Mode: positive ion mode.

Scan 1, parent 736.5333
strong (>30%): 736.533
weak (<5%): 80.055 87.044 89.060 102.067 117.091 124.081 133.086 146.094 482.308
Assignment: Likely formula C40H75NO9 ([M+Na]+, ion C40H75NNaO9+). Estimated probability 0.89. tR 6.3 min.
Peaks: 87.044 C4H7O2+; 117.091 C6H13O2+; 146.094 C8H13NNa+; 482.308 C24H45NNaO7+; 736.533 C40H75NNaO9+ (precursor)

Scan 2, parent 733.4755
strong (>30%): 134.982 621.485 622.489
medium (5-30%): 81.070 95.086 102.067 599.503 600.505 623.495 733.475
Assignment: [M+Na]+ of C40H71O8P; a weak lead is CCCCCC=CCC=CCCCCCCCC(=O)OCC(COP(=O)(O)OC)OC(=O)CCCCCCCC=CCC=CCCCCC or something close to it. This scan alone may not settle the call. Estimated probability 0.54. tR 6.3 min.
Peaks: 81.070 C6H9+; 95.086 C7H11+; 134.982 CH5NaO4P+; 733.475 C40H71NaO8P+ (precursor)
Structure candidates for C40H71O8P [M+Na]+, most likely first: CCCCCC=CCC=CCCCCCCCC(=O)OCC(COP(=O)(O)OC)OC(=O)CCCCCCCC=CCC=CCCCCC, p=54%; CCC=CCC=CCC=CCCCCCCCCCC(=O)OC(COC(=O)CCCCCCCC=CCCCCCC)COP(=O)(O)OC, p=3%; other, p=43%

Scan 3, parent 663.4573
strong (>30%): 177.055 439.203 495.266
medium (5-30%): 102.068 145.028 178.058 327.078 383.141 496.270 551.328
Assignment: Composition C42H64O4P+; not identified further. tR 6.2 min.

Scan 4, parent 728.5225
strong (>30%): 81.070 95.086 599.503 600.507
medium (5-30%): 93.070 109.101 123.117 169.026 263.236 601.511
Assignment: Likely CCCCCC=CCC=CCCCCCCCC(=O)OCC(COP(=O)(O)OC)OC(=O)CCCCCCCC=CCC=CCCCCC or a close isomer (C40H71O8P, [M+NH4]+). Estimated probability 0.71. tR 6.6 min.
Peaks: 81.070 C6H9+; 93.070 C7H9+; 95.086 C7H11+; 109.101 C8H13+; 123.117 C9H15+; 169.026 C4H10O5P+; 263.236 C18H31O+; 599.503 C39H67O4+
Structure candidates for C40H71O8P [M+NH4]+, most likely first: CCCCCC=CCC=CCCCCCCCC(=O)OCC(COP(=O)(O)OC)OC(=O)CCCCCCCC=CCC=CCCCCC, p=71%; CCC=CCC=CCC=CCCCCCCCCCC(=O)OC(COC(=O)CCCCCCCC=CCCCCCC)COP(=O)(O)OC, p=3%; other, p=26%

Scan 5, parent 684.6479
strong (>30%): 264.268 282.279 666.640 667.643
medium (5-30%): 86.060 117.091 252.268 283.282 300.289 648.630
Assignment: Likely formula C42H85NO5 ([M+H]+, ion C42H86NO5+). Estimated probability 0.99. tR 6.5 min.
Peaks: 86.060 C4H8NO+; 117.091 C6H13O2+; 252.268 C17H34N+; 264.268 C18H34N+; 282.279 C18H36NO+; 300.289 C18H38NO2+; 648.630 C42H82NO3+; 666.640 C42H84NO4+

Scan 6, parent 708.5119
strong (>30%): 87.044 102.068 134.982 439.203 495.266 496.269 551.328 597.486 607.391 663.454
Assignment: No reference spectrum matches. Formula: undetermined. Precursor loses C2H7N to 663.454. Low-mass fragments fit 87.044 C4H7O2+. tR 6.1 min.

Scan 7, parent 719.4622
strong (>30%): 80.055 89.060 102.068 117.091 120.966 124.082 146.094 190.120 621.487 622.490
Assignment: Tentatively the lipid PA 36:4 (C39H69O8P, [M+Na]+). Another ion of the same compound would help confirm this. Estimated probability 0.63. tR 6.5 min.
Peaks: 117.091 C6H13O2+; 621.487 C39H66NaO4+

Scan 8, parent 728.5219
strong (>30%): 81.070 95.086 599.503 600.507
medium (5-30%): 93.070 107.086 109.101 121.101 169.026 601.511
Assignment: Likely CCCCCC=CCC=CCCCCCCCC(=O)OCC(COP(=O)(O)OC)OC(=O)CCCCCCCC=CCC=CCCCCC or a close isomer (C40H71O8P, [M+NH4]+). Estimated probability 0.72. tR 6.4 min.
Peaks: 81.070 C6H9+; 93.070 C7H9+; 95.086 C7H11+; 107.086 C8H11+; 109.101 C8H13+; 121.101 C9H13+; 169.026 C4H10O5P+; 599.503 C39H67O4+
Structure candidates for C40H71O8P [M+NH4]+, most likely first: CCCCCC=CCC=CCCCCCCCC(=O)OCC(COP(=O)(O)OC)OC(=O)CCCCCCCC=CCC=CCCCCC, p=72%; CCC=CCC=CCC=CCCCCCCCCCC(=O)OC(COC(=O)CCCCCCCC=CCCCCCC)COP(=O)(O)OC, p=3%; other, p=25%

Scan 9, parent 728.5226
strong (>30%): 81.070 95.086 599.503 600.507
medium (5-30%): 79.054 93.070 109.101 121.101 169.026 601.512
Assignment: Likely CCCCCC=CCC=CCCCCCCCC(=O)OCC(COP(=O)(O)OC)OC(=O)CCCCCCCC=CCC=CCCCCC or a close isomer (C40H71O8P, [M+NH4]+). Estimated probability 0.72. tR 6.3 min.
Peaks: 79.054 C6H7+; 81.070 C6H9+; 93.070 C7H9+; 95.086 C7H11+; 109.101 C8H13+; 121.101 C9H13+; 169.026 C4H10O5P+; 599.503 C39H67O4+
Structure candidates for C40H71O8P [M+NH4]+, most likely first: CCCCCC=CCC=CCCCCCCCC(=O)OCC(COP(=O)(O)OC)OC(=O)CCCCCCCC=CCC=CCCCCC, p=72%; CCC=CCC=CCC=CCCCCCCCCCC(=O)OC(COC(=O)CCCCCCCC=CCCCCCC)COP(=O)(O)OC, p=3%; other, p=25%

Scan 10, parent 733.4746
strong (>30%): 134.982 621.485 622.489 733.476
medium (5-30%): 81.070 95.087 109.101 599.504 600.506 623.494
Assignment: [M+Na]+ of C40H71O8P; a weak lead is CCCCCC=CCC=CCCCCCCCC(=O)OCC(COP(=O)(O)OC)OC(=O)CCCCCCCC=CCC=CCCCCC or something close to it. This scan alone may not settle the call. Estimated probability 0.55. tR 6.5 min.
Peaks: 81.070 C6H9+; 95.087 C7H11+; 109.101 C8H13+; 134.982 CH5NaO4P+; 733.476 C40H71NaO8P+ (precursor)
Structure candidates for C40H71O8P [M+Na]+, most likely first: CCCCCC=CCC=CCCCCCCCC(=O)OCC(COP(=O)(O)OC)OC(=O)CCCCCCCC=CCC=CCCCCC, p=55%; CCC=CCC=CCC=CCCCCCCCCCC(=O)OC(COC(=O)CCCCCCCC=CCCCCCC)COP(=O)(O)OC, p=3%; other, p=42%

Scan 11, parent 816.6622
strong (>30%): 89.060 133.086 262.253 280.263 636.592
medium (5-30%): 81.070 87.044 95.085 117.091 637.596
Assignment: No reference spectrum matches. Formula: undetermined. Low-mass fragments fit 117.091 C6H13O2+, 95.085 C7H11+, 89.060 C4H9O2+, 87.044 C4H7O2+, 81.070 C6H9+. tR 6.2 min.

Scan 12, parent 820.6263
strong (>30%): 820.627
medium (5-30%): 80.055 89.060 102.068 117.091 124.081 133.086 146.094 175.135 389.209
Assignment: Best ion formula, uncertain: C48H87NO7P+. This scan alone may not settle the call. Estimated probability 0.76. tR 6.6 min.
Peaks: 117.091 C6H13O2+; 175.135 C12H17N+•; 389.209 C19H34O6P+; 820.627 C48H87NO7P+ (precursor)

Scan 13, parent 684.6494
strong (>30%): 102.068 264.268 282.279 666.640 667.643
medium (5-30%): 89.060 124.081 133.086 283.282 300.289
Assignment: Likely formula C42H85NO5 ([M+H]+, ion C42H86NO5+). Estimated probability 0.94. tR 6.6 min.
Peaks: 264.268 C18H34N+; 282.279 C18H36NO+; 300.289 C18H38NO2+; 666.640 C42H84NO4+

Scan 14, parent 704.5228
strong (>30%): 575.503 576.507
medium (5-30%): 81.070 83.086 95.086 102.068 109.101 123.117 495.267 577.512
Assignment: [M+NH4]+ of C38H71O8P; a weak lead is CCCCC=CCC=CCCCCCCCC(=O)OC(COC(=O)CCCCCCCCCCCCCCCC)COP(=O)(O)OC or something close to it. Class: Glycerophospholipids. Estimated probability 0.51. tR 6.3 min.
Peaks: 81.070 C6H9+; 83.086 C6H11+; 95.086 C7H11+; 109.101 C8H13+; 123.117 C9H15+; 575.503 C37H67O4+
Structure candidates for C38H71O8P [M+NH4]+, most likely first: CCCCCC=CCC=CCCCCCCCC(=O)OC(COC(=O)CCCCCCCCCCCCCCC)COP(=O)(O)OC, p=21%; CCCCC=CCC=CCCCCCCCC(=O)OC(COC(=O)CCCCCCCCCCCCCCCC)COP(=O)(O)OC, p=14%; CCCCCC=CCCCCCCCC(=O)OCC(COP(=O)(O)OC)OC(=O)CCCCCCCC=CCCCCCCCCC, p=5%; CCCCCC=CCC=CCCCCCCCCCC(=O)OC(COC(=O)CCCCCCCCCCCCC)COP(=O)(O)OC, p=4%; CCCC=CCC=CCCCCCCCC(=O)OC(COC(=O)CCCCCCCCCCCCCCCCC)COP(=O)(O)OC, p=4%; other, p=52%

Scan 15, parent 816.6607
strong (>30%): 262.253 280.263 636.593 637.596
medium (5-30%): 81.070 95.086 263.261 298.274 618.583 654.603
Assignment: Likely formula C46H89NO10 ([M+H]+, ion C46H90NO10+). Estimated probability 0.85. tR 6.1 min.
Peaks: 81.070 C6H9+; 95.086 C7H11+; 262.253 C18H32N+; 280.263 C18H34NO+; 298.274 C18H36NO2+; 618.583 C40H76NO3+; 636.593 C40H78NO4+; 654.603 C40H80NO5+

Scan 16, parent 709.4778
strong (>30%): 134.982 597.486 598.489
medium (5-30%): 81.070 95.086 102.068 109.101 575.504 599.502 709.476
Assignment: [M+Na]+ of C38H71O8P; a weak lead is CCCCCC=CCC=CCCCCCCCCCC(=O)OC(COC(=O)CCCCCCCCCCCCC)COP(=O)(O)OC or something close to it. Class: Glycerophospholipids. Estimated probability 0.52. tR 6.5 min.
Peaks: 81.070 C6H9+; 95.086 C7H11+; 109.101 C8H13+; 134.982 CH5NaO4P+; 599.502 C37H68NaO4+; 709.476 C38H71NaO8P+ (precursor)
Structure candidates for C38H71O8P [M+Na]+, most likely first: CCCCCC=CCC=CCCCCCCCC(=O)OC(COC(=O)CCCCCCCCCCCCCCC)COP(=O)(O)OC, p=21%; CCCC=CCC=CCCCCCCCC(=O)OC(COC(=O)CCCCCCCCCCCCCCCCC)COP(=O)(O)OC, p=4%; CCCCCC=CCC=CCCCCCCCCCC(=O)OC(COC(=O)CCCCCCCCCCCCC)COP(=O)(O)OC, p=3%; CCCCCCC=CCC=CCCCCCCCC(=O)OC(COC(=O)CCCCCCCCCCCCCC)COP(=O)(O)OC, p=3%; other, p=69%

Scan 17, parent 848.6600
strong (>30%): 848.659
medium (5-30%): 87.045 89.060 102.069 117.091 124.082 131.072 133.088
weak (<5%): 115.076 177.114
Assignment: Probably HexCer 42:2;O3, C48H91NO9, as [M+Na]+. Another ion of the same compound would help confirm this. Estimated probability 0.71. tR 6.6 min.
Peaks: 87.045 C4H7O2+; 115.076 C6H11O2+; 117.091 C6H13O2+; 848.659 C48H91NNaO9+ (precursor)

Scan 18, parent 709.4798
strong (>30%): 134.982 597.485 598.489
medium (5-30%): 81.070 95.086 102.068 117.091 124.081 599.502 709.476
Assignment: [M+Na]+ of C38H71O8P; a weak lead is CCCCCC=CCC=CCCCCCCCCCC(=O)OC(COC(=O)CCCCCCCCCCCCC)COP(=O)(O)OC or something close to it. Class: Glycerophospholipids. Estimated probability 0.52. tR 6.6 min.
Peaks: 81.070 C6H9+; 95.086 C7H11+; 117.091 C6H13O2+; 134.982 CH5NaO4P+; 599.502 C37H68NaO4+; 709.476 C38H71NaO8P+ (precursor)
Structure candidates for C38H71O8P [M+Na]+, most likely first: CCCCCC=CCC=CCCCCCCCC(=O)OC(COC(=O)CCCCCCCCCCCCCCC)COP(=O)(O)OC, p=21%; CCCC=CCC=CCCCCCCCC(=O)OC(COC(=O)CCCCCCCCCCCCCCCCC)COP(=O)(O)OC, p=4%; CCCCCC=CCC=CCCCCCCCCCC(=O)OC(COC(=O)CCCCCCCCCCCCC)COP(=O)(O)OC, p=3%; CCCCCCC=CCC=CCCCCCCCC(=O)OC(COC(=O)CCCCCCCCCCCCCC)COP(=O)(O)OC, p=3%; other, p=69%

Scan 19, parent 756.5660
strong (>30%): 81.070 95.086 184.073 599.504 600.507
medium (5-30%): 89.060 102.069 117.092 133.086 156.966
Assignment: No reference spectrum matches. Formula: undetermined. Low-mass fragments fit 95.086 C7H11+, 89.060 C4H9O2+, 81.070 C6H9+. tR 6.5 min.

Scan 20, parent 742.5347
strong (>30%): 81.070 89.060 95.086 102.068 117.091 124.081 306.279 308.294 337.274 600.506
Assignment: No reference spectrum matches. Formula: undetermined. Low-mass fragments fit 117.091 C6H13O2+, 95.086 C7H11+, 89.060 C4H9O2+, 81.070 C6H9+. tR 6.2 min.

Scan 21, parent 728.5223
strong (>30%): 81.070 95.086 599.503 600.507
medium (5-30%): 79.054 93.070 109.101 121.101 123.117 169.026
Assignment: Likely CCCCCC=CCC=CCCCCCCCC(=O)OCC(COP(=O)(O)OC)OC(=O)CCCCCCCC=CCC=CCCCCC or a close isomer (C40H71O8P, [M+NH4]+). Estimated probability 0.72. tR 6.1 min.
Peaks: 79.054 C6H7+; 81.070 C6H9+; 93.070 C7H9+; 95.086 C7H11+; 109.101 C8H13+; 121.101 C9H13+; 123.117 C9H15+; 169.026 C4H10O5P+; 599.503 C39H67O4+
Structure candidates for C40H71O8P [M+NH4]+, most likely first: CCCCCC=CCC=CCCCCCCCC(=O)OCC(COP(=O)(O)OC)OC(=O)CCCCCCCC=CCC=CCCCCC, p=72%; CCC=CCC=CCC=CCCCCCCCCCC(=O)OC(COC(=O)CCCCCCCC=CCCCCCC)COP(=O)(O)OC, p=3%; other, p=25%

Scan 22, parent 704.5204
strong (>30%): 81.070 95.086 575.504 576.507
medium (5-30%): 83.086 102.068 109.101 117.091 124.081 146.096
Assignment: Likely formula C38H71O8P ([M+NH4]+, ion C38H75NO8P+). Class: Glycerophospholipids. Estimated probability 0.93. tR 6.5 min.
Peaks: 81.070 C6H9+; 83.086 C6H11+; 95.086 C7H11+; 109.101 C8H13+; 117.091 C6H13O2+; 575.504 C37H67O4+
Structure candidates for C38H71O8P [M+NH4]+, most likely first: CCCCCC=CCC=CCCCCCCCC(=O)OC(COC(=O)CCCCCCCCCCCCCCC)COP(=O)(O)OC, p=30%; CCCCCC=CCC=CCCCCCCCC(=O)OCC(COP(=O)(O)OC)OC(=O)CCCCCCCCCCCCCCC (in silico), p=4%; other, p=66%

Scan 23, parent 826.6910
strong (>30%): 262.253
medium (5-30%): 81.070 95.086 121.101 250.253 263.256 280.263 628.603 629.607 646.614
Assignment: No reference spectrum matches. Formula: undetermined. Low-mass fragments fit 121.101 C9H13+, 95.086 C7H11+, 81.070 C6H9+. tR 6.1 min.

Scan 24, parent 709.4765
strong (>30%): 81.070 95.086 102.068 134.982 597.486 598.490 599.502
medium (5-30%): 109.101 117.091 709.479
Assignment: [M+Na]+ of C38H71O8P; a weak lead is CCCCCC=CCC=CCCCCCCCCCC(=O)OC(COC(=O)CCCCCCCCCCCCC)COP(=O)(O)OC or something close to it. Class: Glycerophospholipids. Estimated probability 0.52. tR 6.2 min.
Peaks: 81.070 C6H9+; 95.086 C7H11+; 109.101 C8H13+; 117.091 C6H13O2+; 134.982 CH5NaO4P+; 599.502 C37H68NaO4+; 709.479 C38H71NaO8P+ (precursor)
Structure candidates for C38H71O8P [M+Na]+, most likely first: CCCCCC=CCC=CCCCCCCCC(=O)OC(COC(=O)CCCCCCCCCCCCCCC)COP(=O)(O)OC, p=21%; CCCC=CCC=CCCCCCCCC(=O)OC(COC(=O)CCCCCCCCCCCCCCCCC)COP(=O)(O)OC, p=4%; CCCCCC=CCC=CCCCCCCCCCC(=O)OC(COC(=O)CCCCCCCCCCCCC)COP(=O)(O)OC, p=3%; CCCCCCC=CCC=CCCCCCCCC(=O)OC(COC(=O)CCCCCCCCCCCCCC)COP(=O)(O)OC, p=3%; other, p=69%

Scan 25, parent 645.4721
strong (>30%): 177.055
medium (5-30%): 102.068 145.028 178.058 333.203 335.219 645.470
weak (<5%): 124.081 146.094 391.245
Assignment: Best ion formula, uncertain: C39H65O7+. Estimated probability 0.87. tR 6.4 min.
Peaks: 145.028 C9H5O2+; 177.055 C10H9O3+; 645.470 C39H65O7+ (precursor)
Structure candidates, most likely first: COc1cc(C=CC(=O)OCCCCCCCCCCCCCCCCCCCCCCCCCC(=O)OCC(O)CO)ccc1O as [M+H-H2O]+, p=27%; COc1cc(C=CC(=O)OCC2COC(=O)CCCCCCCCCCCCCCCCCCCCCCCCCO2)ccc1O as [M+H]+ (in silico), p=11%; other, p=62%

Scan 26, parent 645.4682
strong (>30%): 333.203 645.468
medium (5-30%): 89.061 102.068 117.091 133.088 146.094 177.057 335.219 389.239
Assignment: Best ion formula, uncertain: C37H66NaO7+. This scan alone may not settle the call. Estimated probability 0.84. tR 6.5 min.
Peaks: 117.091 C6H13O2+; 333.203 C18H30NaO4+; 335.219 C18H32NaO4+; 645.468 C37H66NaO7+ (precursor)
Structure candidates for C37H66O7 [M+Na]+, most likely first: Bullatacin, CCCCCCCCCCC(O)C1CCC(C2CCC(C(O)CCCCCCCCCCC(O)CC3=CC(C)OC3=O)O2)O1, p=18%; Squamocin, CCCCCCC(O)CCCC(O)C1CCC(C2CCC(C(O)CCCCCCCCCCCCC3=CC(C)OC3=O)O2)O1, p=5%; Squamostatin-D, CCCCCCCCCCC(O)C1CCC(C(O)CCC(O)C2CCC(CCCCCCCCCC3=CC(C)OC3=O)O2)O1, p=4%; other, p=73%

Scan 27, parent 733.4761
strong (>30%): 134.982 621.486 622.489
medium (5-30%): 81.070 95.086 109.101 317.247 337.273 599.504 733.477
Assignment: [M+Na]+ of C40H71O8P; a weak lead is CCCCCC=CCC=CCCCCCCCC(=O)OCC(COP(=O)(O)OC)OC(=O)CCCCCCCC=CCC=CCCCCC or something close to it. This scan alone may not settle the call. Estimated probability 0.57. tR 6.4 min.
Peaks: 81.070 C6H9+; 95.086 C7H11+; 109.101 C8H13+; 134.982 CH5NaO4P+; 317.247 C21H33O2+; 337.273 C21H37O3+; 733.477 C40H71NaO8P+ (precursor)
Structure candidates for C40H71O8P [M+Na]+, most likely first: CCCCCC=CCC=CCCCCCCCC(=O)OCC(COP(=O)(O)OC)OC(=O)CCCCCCCC=CCC=CCCCCC, p=57%; CCC=CCC=CCC=CCCCCCCCCCC(=O)OC(COC(=O)CCCCCCCC=CCCCCCC)COP(=O)(O)OC, p=3%; other, p=40%

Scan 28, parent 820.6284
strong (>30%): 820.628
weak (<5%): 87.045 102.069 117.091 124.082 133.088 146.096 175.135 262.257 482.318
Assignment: Probably HexCer 40:2;O3, C46H87NO9, as [M+Na]+. Another ion of the same compound would help confirm this. Estimated probability 0.89. tR 6.5 min.
Peaks: 87.045 C4H7O2+; 117.091 C6H13O2+; 146.096 C10H12N+; 175.135 C12H17N+•; 820.628 C46H87NNaO9+ (precursor)

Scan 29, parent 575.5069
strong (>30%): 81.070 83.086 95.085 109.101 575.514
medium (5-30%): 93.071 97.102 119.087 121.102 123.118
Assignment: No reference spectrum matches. Candidate ion formulas, none certain: C37H67O4+, score 0.22. Low-mass fragments fit 123.118 C9H15+, 121.102 C9H13+, 109.101 C8H13+, 97.102 C7H13+, 95.085 C7H11+, 93.071 C7H9+, 83.086 C6H11+, 81.070 C6H9+. tR 6.4 min.

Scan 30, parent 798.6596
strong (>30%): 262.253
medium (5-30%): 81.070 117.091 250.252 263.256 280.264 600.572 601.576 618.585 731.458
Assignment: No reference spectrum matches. Formula: undetermined. Low-mass fragments fit 117.091 C6H13O2+, 81.070 C6H9+. tR 6.6 min.

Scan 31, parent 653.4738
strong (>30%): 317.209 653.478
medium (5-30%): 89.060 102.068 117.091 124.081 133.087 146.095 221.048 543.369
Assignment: Best ion formula, uncertain: C39H66NaO6+. This scan alone may not settle the call. tR 6.5 min.

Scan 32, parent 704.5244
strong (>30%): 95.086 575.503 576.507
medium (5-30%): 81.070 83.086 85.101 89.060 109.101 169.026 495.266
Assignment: [M+NH4]+ of C38H71O8P; a weak lead is CCCCC=CCC=CCCCCCCCC(=O)OC(COC(=O)CCCCCCCCCCCCCCCC)COP(=O)(O)OC or something close to it. Class: Glycerophospholipids. Estimated probability 0.52. tR 6.1 min.
Peaks: 81.070 C6H9+; 83.086 C6H11+; 85.101 C6H13+; 95.086 C7H11+; 109.101 C8H13+; 169.026 C4H10O5P+; 575.503 C37H67O4+
Structure candidates for C38H71O8P [M+NH4]+, most likely first: CCCCCC=CCC=CCCCCCCCC(=O)OC(COC(=O)CCCCCCCCCCCCCCC)COP(=O)(O)OC, p=30%; CCCCC=CCC=CCCCCCCCC(=O)OC(COC(=O)CCCCCCCCCCCCCCCC)COP(=O)(O)OC, p=4%; other, p=66%

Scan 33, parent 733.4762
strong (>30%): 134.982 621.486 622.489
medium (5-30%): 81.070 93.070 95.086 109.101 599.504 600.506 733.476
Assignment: [M+Na]+ of C40H71O8P; a weak lead is CCCCCC=CCC=CCCCCCCCC(=O)OCC(COP(=O)(O)OC)OC(=O)CCCCCCCC=CCC=CCCCCC or something close to it. This scan alone may not settle the call. Estimated probability 0.58. tR 6.6 min.
Peaks: 81.070 C6H9+; 93.070 C7H9+; 95.086 C7H11+; 109.101 C8H13+; 134.982 CH5NaO4P+; 733.476 C40H71NaO8P+ (precursor)
Structure candidates for C40H71O8P [M+Na]+, most likely first: CCCCCC=CCC=CCCCCCCCC(=O)OCC(COP(=O)(O)OC)OC(=O)CCCCCCCC=CCC=CCCCCC, p=58%; CCC=CCC=CCC=CCCCCCCCCCC(=O)OC(COC(=O)CCCCCCCC=CCCCCCC)COP(=O)(O)OC, p=3%; other, p=39%

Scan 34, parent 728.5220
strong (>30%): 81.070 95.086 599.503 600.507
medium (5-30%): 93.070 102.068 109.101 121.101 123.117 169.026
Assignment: Likely CCCCCC=CCC=CCCCCCCCC(=O)OCC(COP(=O)(O)OC)OC(=O)CCCCCCCC=CCC=CCCCCC or a close isomer (C40H71O8P, [M+NH4]+). Estimated probability 0.71. tR 6.5 min.
Peaks: 81.070 C6H9+; 93.070 C7H9+; 95.086 C7H11+; 109.101 C8H13+; 121.101 C9H13+; 123.117 C9H15+; 169.026 C4H10O5P+; 599.503 C39H67O4+
Structure candidates for C40H71O8P [M+NH4]+, most likely first: CCCCCC=CCC=CCCCCCCCC(=O)OCC(COP(=O)(O)OC)OC(=O)CCCCCCCC=CCC=CCCCCC, p=71%; CCC=CCC=CCC=CCCCCCCCCCC(=O)OC(COC(=O)CCCCCCCC=CCCCCCC)COP(=O)(O)OC, p=3%; other, p=26%

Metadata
Organism: Zea mays with Bacillus subtilis
Mass spectrometer: Q-Exactive
Preparation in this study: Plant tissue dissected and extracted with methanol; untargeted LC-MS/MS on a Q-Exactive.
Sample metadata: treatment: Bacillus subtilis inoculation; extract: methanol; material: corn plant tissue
Title: Corn-Bacillus Interaction V
Keywords: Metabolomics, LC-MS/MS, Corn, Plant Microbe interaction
